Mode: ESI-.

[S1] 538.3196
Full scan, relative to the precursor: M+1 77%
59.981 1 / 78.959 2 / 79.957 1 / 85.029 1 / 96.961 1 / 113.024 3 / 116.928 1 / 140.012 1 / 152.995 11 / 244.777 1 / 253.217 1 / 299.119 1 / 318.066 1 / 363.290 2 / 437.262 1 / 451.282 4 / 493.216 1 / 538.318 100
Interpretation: Low-mass fragments fit 113.024 C5H5O3-, 85.029 C4H5O2-. Retention time: 5.4 min. Energy setting: 30.

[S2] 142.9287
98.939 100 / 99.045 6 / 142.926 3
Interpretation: Reads as inorganic or metal-containing ion. Confidence 0.80. Retention time: 5.4 min. Energy setting: 30.

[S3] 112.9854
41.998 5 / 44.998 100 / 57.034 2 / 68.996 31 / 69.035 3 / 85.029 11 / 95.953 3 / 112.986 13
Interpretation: The ion is C2F3O2-. Much of the strong signal is not assigned to this ion. Retention time: 5.5 min. Energy setting: 30.

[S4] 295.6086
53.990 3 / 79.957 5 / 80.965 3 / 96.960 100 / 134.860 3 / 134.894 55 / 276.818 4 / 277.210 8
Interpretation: Reads as inorganic or metal-containing ion. Confidence 0.80. Retention time: 5.5 min. Energy setting: 30.

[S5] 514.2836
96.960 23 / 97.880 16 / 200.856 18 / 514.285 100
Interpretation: Best ion formula, uncertain: C26H44NO7S-. Possibly formed in the source. Retention time: 5.5 min. Energy setting: 30.

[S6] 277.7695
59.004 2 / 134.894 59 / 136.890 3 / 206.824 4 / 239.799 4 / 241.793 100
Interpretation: Reads as inorganic or metal-containing ion. Confidence 0.80. Retention time: 5.4 min. Energy setting: 30.

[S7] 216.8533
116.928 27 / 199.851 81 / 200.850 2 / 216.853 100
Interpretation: Reads as inorganic or metal-containing ion. Confidence 0.80. Retention time: 5.5 min. Energy setting: 30.

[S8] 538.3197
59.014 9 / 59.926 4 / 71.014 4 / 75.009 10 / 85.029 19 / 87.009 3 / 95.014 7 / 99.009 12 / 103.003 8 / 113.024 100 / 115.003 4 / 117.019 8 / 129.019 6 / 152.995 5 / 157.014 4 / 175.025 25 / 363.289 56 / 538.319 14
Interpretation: Low-mass fragments fit 129.019 C5H5O4-, 117.019 C4H5O4-, 113.024 C5H5O3-, 103.003 C3H3O4-, 99.009 C4H3O3-, 95.014 C5H3O2-, 85.029 C4H5O2-, 75.009 C2H3O3-, 59.014 C2H3O2-. Retention time: 5.5 min. Energy setting: 30.

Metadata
Organism or sample type: Mus musculus
MS platform: Thermo Orbitrap Exploris 120
Extract: 80% methanol-water
Material: ileal contents
Time: 8 weeks
Strain: C57BL/6J
Treatment: sodium fluoride (gavage)
Dose: 12 mg/kg
Dataset: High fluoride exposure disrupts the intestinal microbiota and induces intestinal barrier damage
